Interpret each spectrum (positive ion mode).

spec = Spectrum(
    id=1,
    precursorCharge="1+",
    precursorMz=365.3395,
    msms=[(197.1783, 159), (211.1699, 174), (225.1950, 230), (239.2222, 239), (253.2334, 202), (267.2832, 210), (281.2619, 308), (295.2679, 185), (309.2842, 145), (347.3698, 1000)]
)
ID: Composition C24H45O2+; not identified further. A better scan would help confirm this. Much of the strong signal is not assigned to this ion. Eluted at 37.2 min.

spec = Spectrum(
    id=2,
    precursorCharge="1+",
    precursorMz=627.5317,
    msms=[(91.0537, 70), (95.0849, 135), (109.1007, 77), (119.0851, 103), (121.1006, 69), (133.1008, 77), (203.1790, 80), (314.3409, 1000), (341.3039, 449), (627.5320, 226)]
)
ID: Composition C41H71O4+; not identified further. Much of the strong signal is not assigned to this ion. Eluted at 39.7 min.

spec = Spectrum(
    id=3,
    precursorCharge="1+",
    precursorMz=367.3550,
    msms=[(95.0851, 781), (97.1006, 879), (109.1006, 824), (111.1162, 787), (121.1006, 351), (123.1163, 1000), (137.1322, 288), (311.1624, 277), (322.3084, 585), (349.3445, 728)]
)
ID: Ion C24H47O2+, likely [M+H]+ of C24H46O2; structure open. A better scan would help confirm this. Estimated probability 0.82. Eluted at 41.0 min.
Annotated peaks: m/z 349.3445 C24H45O+ (H2O lost); m/z 137.1322 C10H17+; m/z 123.1163 C9H15+; m/z 121.1006 C9H13+; m/z 111.1162 C8H15+; m/z 109.1006 C8H13+; m/z 97.1006 C7H13+; m/z 95.0851 C7H11+

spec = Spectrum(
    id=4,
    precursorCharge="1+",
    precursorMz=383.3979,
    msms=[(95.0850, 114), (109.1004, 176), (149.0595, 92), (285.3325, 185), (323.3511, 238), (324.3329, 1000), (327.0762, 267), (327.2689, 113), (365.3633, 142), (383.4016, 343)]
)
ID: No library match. No confident formula. Low-mass fragments fit 109.1004 C8H13+, 95.0850 C7H11+. Eluted at 37.0 min.

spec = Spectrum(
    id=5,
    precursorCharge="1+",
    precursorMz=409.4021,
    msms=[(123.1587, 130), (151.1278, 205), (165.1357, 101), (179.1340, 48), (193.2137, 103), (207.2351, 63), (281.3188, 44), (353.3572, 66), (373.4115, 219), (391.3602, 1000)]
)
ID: Composition C27H53O2+; not identified further. A better scan would help confirm this. Much of the strong signal is not assigned to this ion. Eluted at 37.0 min.

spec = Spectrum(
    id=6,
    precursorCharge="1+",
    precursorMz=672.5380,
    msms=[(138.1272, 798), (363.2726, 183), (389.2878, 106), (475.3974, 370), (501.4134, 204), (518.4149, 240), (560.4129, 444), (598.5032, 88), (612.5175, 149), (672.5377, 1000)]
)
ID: Ion formula probably C38H74NO8+. A better scan would help confirm this. Estimated probability 0.72. Eluted at 39.2 min.
Annotated peaks: m/z 672.5377 precursor; m/z 612.5175 C36H70NO6+ (C2H4O2 lost); m/z 598.5032 C35H68NO6+ (C3H6O2 lost); m/z 560.4129 C30H58NO8+; m/z 501.4134 C29H57O6+; m/z 475.3974 C27H55O6+; m/z 389.2878 C21H41O6+; m/z 363.2726 C19H39O6+; m/z 138.1272 C9H16N+

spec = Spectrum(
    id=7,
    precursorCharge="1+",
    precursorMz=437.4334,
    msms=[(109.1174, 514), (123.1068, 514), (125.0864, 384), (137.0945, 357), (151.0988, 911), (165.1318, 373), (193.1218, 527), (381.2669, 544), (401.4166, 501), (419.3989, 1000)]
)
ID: Composition C29H57O2+; not identified further. A better scan would help confirm this. Much of the strong signal is not assigned to this ion. Eluted at 41.0 min.

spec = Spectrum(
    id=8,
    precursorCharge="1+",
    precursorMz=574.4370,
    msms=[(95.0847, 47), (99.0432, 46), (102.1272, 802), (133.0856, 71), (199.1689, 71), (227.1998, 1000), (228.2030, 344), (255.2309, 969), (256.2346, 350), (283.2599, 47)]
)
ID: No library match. No confident formula. Low-mass fragments fit 133.0856 C6H13O3+, 102.1272 C6H16N+. Eluted at 36.8 min.

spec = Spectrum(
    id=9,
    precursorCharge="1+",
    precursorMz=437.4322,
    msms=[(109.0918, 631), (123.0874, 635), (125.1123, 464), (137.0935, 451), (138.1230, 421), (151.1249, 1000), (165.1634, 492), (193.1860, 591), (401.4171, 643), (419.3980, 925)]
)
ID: Composition C29H57O2+; not identified further. A better scan would help confirm this. Much of the strong signal is not assigned to this ion. Eluted at 40.0 min.

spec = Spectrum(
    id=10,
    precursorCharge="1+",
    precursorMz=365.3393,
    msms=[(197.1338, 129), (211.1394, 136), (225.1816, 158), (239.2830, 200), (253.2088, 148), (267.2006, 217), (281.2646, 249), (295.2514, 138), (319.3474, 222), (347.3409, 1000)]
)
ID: Composition C24H45O2+; not identified further. A better scan would help confirm this. Much of the strong signal is not assigned to this ion. Eluted at 38.3 min.

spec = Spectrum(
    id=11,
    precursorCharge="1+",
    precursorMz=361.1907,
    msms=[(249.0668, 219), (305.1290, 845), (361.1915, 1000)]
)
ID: Ion C21H30O3P+, likely [M+H]+ of C21H29O3P; structure open. Class: Benzene and substituted derivatives. Estimated probability 0.70. Eluted at 37.9 min.
Candidates for C21H29O3P [M+H]+, with the chance of each: CC(C)(C)c1ccc(OP(C)(=O)Oc2ccc(C(C)(C)C)cc2)cc1 20%; CC(C)(C)c1ccccc1OP(C)(=O)Oc1ccccc1C(C)(C)C (in silico) 4%; not listed 76%
Annotated peaks: m/z 361.1915 precursor; m/z 305.1290 C17H22O3P+ (C4H8 lost); m/z 249.0668 C13H14O3P+

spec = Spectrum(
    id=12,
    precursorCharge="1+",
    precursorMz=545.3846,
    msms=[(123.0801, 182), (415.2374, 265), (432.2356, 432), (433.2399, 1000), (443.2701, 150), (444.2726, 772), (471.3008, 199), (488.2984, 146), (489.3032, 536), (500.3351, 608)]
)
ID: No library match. No confident formula. Low-mass fragments fit 123.0801 C8H11O+. Eluted at 38.8 min.

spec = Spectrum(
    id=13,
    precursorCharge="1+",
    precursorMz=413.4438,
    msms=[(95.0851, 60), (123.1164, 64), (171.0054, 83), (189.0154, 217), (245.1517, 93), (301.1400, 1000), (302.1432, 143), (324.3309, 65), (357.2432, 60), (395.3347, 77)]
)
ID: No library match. No confident formula. Low-mass fragments fit 123.1164 C9H15+, 95.0851 C7H11+. Eluted at 39.5 min.

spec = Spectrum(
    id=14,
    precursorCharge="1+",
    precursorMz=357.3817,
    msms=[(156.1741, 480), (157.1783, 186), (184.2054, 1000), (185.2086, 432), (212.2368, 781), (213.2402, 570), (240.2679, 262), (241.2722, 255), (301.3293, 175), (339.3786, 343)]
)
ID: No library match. No confident formula. Low-mass fragments fit 156.1741 C10H22N+. Eluted at 37.6 min.

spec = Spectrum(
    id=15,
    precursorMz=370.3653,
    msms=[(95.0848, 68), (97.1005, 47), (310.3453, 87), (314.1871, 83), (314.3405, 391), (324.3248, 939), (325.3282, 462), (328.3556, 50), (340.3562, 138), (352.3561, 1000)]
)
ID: Ion formula probably C23H48NO2+. A better scan would help confirm this. Estimated probability 0.69. Eluted at 36.6 min.
Annotated peaks: m/z 352.3561 C23H46NO+ (H2O lost); m/z 340.3562 C22H46NO+ (CH2O lost); m/z 328.3556 C21H46NO+ (C2H2O lost); m/z 324.3248 C21H42NO+ (C2H6O lost); m/z 314.3405 C20H44NO+ (C3H4O lost); m/z 310.3453 C21H44N+ (C2H4O2 lost); m/z 97.1005 C7H13+; m/z 95.0848 C7H11+

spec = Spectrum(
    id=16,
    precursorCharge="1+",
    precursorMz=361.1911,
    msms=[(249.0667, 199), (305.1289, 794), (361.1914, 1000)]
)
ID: Ion C21H30O3P+, likely [M+H]+ of C21H29O3P; structure open. Class: Benzene and substituted derivatives. Estimated probability 0.70. Eluted at 36.8 min.
Candidates for C21H29O3P [M+H]+, with the chance of each: CC(C)(C)c1ccc(OP(C)(=O)Oc2ccc(C(C)(C)C)cc2)cc1 20%; CC(C)(C)c1ccccc1OP(C)(=O)Oc1ccccc1C(C)(C)C (in silico) 4%; not listed 76%
Annotated peaks: m/z 361.1914 precursor; m/z 305.1289 C17H22O3P+ (C4H8 lost); m/z 249.0667 C13H14O3P+

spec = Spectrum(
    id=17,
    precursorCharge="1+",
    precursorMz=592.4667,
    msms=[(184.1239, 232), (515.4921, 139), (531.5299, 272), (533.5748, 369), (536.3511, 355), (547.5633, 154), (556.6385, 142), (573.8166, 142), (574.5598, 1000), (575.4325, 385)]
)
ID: Composition C32H67NO6P+; not identified further. A better scan would help confirm this. Eluted at 40.2 min.

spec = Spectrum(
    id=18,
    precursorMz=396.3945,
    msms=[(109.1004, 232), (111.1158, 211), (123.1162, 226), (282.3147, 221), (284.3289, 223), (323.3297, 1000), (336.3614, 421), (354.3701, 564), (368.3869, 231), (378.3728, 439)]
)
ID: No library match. No confident formula. Low-mass fragments fit 123.1162 C9H15+, 111.1158 C8H15+, 109.1004 C8H13+. Eluted at 38.1 min.

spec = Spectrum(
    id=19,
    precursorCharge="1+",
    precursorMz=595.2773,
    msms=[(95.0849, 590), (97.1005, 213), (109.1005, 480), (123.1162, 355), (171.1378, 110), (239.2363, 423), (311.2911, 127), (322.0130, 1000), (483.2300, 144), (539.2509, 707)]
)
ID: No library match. Ranked ion formulas (unconfirmed): C36H39N2O6+ 0.12. Low-mass fragments fit 171.1378 C10H19O2+, 123.1162 C9H15+, 109.1005 C8H13+, 97.1005 C7H13+, 95.0849 C7H11+. Eluted at 38.4 min.

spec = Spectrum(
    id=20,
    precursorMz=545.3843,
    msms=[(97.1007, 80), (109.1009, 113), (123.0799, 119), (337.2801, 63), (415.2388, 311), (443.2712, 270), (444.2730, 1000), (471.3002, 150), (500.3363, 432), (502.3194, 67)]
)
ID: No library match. No confident formula. Low-mass fragments fit 109.1009 C8H13+, 97.1007 C7H13+. Eluted at 40.2 min.

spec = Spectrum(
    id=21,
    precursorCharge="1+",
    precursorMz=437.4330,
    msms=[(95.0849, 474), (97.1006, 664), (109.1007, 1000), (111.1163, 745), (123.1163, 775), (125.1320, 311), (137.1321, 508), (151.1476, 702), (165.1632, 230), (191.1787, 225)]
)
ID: Ion C29H57O2+, likely [M+H]+ of C29H56O2; structure open. Estimated probability 0.86. Eluted at 36.6 min.
Annotated peaks: m/z 191.1787 C14H23+; m/z 165.1632 C12H21+; m/z 151.1476 C11H19+; m/z 137.1321 C10H17+; m/z 125.1320 C9H17+; m/z 123.1163 C9H15+; m/z 111.1163 C8H15+; m/z 109.1007 C8H13+; m/z 97.1006 C7H13+; m/z 95.0849 C7H11+

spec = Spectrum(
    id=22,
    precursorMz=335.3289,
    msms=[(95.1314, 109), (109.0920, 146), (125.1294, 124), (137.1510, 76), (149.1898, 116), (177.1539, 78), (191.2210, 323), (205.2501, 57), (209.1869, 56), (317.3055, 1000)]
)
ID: Composition C23H43O+; not identified further. A better scan would help confirm this. Much of the strong signal is not assigned to this ion. Eluted at 37.3 min.

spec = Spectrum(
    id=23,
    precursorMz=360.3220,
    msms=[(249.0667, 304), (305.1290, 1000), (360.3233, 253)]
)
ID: Composition C22H43NNaO+; not identified further. This ion alone may not settle the call. Much of the strong signal is not assigned to this ion. Eluted at 36.9 min.

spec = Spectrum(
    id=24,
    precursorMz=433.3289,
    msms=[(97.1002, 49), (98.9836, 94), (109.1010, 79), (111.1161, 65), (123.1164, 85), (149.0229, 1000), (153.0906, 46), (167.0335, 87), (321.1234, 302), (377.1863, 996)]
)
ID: Ion C27H45O4+, likely [M+H]+ of C27H44O4; structure open. Eluted at 39.1 min.

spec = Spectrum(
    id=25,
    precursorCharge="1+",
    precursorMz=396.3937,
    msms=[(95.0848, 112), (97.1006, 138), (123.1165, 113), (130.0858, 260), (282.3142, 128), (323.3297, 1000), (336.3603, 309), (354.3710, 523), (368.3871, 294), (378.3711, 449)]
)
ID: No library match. No confident formula. Low-mass fragments fit 130.0858 C6H12NO2+, 123.1165 C9H15+, 97.1006 C7H13+, 95.0848 C7H11+. Eluted at 39.1 min.

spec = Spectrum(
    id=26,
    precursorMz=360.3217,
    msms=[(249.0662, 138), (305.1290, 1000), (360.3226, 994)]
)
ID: Composition C22H43NNaO+; not identified further. This ion alone may not settle the call. Much of the strong signal is not assigned to this ion. Eluted at 37.9 min.

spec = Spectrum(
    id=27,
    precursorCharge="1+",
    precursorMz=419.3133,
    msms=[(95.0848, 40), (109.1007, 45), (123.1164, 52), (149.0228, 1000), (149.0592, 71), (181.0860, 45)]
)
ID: Tentatively Diisononyl phthalate, CC(C)CCCCCCOC(=O)c1ccccc1C(=O)OCCCCCCC(C)C or a related isomer (C26H42O4, [M+H]+). Class: Benzene and substituted derivatives. Estimated probability 0.59. Eluted at 38.8 min.
Candidates for C26H42O4 [M+H]+, with the chance of each: Diisononyl phthalate, CC(C)CCCCCCOC(=O)c1ccccc1C(=O)OCCCCCCC(C)C 59%; Octyl decyl phthalate, CCCCCCCCCCOC(=O)c1ccccc1C(=O)OCCCCCCCC 3%; Dinonyl phthalate, CCCCCCCCCOC(=O)c1ccccc1C(=O)OCCCCCCCCC 3%; not listed 35%
Annotated peaks: m/z 181.0860 C10H13O3+; m/z 149.0592 C9H9O2+; m/z 149.0228 C8H5O3+; m/z 123.1164 C9H15+; m/z 109.1007 C8H13+

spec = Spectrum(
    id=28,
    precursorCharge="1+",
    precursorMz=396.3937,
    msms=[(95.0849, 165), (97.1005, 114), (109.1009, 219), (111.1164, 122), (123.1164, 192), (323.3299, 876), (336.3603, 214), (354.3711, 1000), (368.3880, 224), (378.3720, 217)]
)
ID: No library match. Ranked ion formulas (unconfirmed): C24H50N3O+ 0.16. Low-mass fragments fit 123.1164 C9H15+, 111.1164 C8H15+, 109.1009 C8H13+, 97.1005 C7H13+, 95.0849 C7H11+. Eluted at 36.9 min.

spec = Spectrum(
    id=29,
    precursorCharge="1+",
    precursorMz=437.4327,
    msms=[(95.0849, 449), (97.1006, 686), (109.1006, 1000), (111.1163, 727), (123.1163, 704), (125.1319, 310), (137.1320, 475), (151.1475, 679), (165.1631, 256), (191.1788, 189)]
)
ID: Ion C29H57O2+, likely [M+H]+ of C29H56O2; structure open. Estimated probability 0.86. Eluted at 37.7 min.
Annotated peaks: m/z 191.1788 C14H23+; m/z 165.1631 C12H21+; m/z 151.1475 C11H19+; m/z 137.1320 C10H17+; m/z 125.1319 C9H17+; m/z 123.1163 C9H15+; m/z 111.1163 C8H15+; m/z 109.1006 C8H13+; m/z 97.1006 C7H13+; m/z 95.0849 C7H11+

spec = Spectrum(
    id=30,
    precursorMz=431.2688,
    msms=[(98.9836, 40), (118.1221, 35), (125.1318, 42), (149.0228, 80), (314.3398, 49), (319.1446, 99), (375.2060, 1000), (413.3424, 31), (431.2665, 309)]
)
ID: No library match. Ranked ion formulas (unconfirmed): C26H40O3P+ 0.24. Neutral losses: C4H8 to 375.2060. Eluted at 39.4 min.

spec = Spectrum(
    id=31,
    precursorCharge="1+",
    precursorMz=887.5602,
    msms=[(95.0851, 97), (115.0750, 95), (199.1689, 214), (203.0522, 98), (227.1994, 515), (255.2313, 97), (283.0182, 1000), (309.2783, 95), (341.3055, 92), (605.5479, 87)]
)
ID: Probably PI 36:1, C45H85O13P, as [M+Na]+. Estimated probability 0.82. Eluted at 40.7 min.
Annotated peaks: m/z 341.3055 C21H41O3+; m/z 309.2783 C20H37O2+; m/z 283.0182 C6H13NaO9P+; m/z 255.2313 C16H31O2+; m/z 227.1994 C14H27O2+; m/z 203.0522 C6H12NaO6+; m/z 199.1689 C12H23O2+; m/z 115.0750 C6H11O2+; m/z 95.0851 C7H11+

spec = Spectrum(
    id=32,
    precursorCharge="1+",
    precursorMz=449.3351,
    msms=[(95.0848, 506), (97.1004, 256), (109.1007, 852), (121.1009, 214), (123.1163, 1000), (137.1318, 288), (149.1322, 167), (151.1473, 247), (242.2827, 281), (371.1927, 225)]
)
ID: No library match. Ranked ion formulas (unconfirmed): C26H45N2O4+ 0.76. Top candidate: [M+H]+ of C26H44N2O4. Assuming C26H45N2O4+: peaks explained: 242.2827 C16H36N+, 151.1473 C11H19+, 149.1322 C11H17+, 137.1318 C10H17+, 123.1163 C9H15+, 121.1009 C9H13+, 109.1007 C8H13+, 97.1004 C7H13+, 95.0848 C7H11+. Eluted at 36.8 min.

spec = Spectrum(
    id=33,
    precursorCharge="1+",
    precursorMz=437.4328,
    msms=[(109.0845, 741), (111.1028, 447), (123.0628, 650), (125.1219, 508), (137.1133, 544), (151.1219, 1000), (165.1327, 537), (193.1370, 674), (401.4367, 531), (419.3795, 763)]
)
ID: Composition C29H57O2+; not identified further. A better scan would help confirm this. Much of the strong signal is not assigned to this ion. Eluted at 38.8 min.

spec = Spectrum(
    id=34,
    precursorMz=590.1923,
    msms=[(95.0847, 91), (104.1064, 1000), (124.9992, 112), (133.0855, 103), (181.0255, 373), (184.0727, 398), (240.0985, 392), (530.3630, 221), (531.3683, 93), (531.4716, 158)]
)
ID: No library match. No confident formula. Low-mass fragments fit 133.0855 C6H13O3+, 104.1064 C5H14NO+, 95.0847 C7H11+. Often a marker: 104.1064 (choline); isomers are possible. Eluted at 39.8 min.

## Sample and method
Source: Homo sapiens
Acquired on: LTQ Orbitrap Velos
Study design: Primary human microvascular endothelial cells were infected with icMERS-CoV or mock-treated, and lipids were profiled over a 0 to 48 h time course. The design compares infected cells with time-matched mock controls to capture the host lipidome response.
Time: 0 h
Material: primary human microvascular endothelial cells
Treatment: icMERS-CoV infection
Method: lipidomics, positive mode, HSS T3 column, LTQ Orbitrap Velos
Extract: MPLEx chloroform phase (lipids)
Study: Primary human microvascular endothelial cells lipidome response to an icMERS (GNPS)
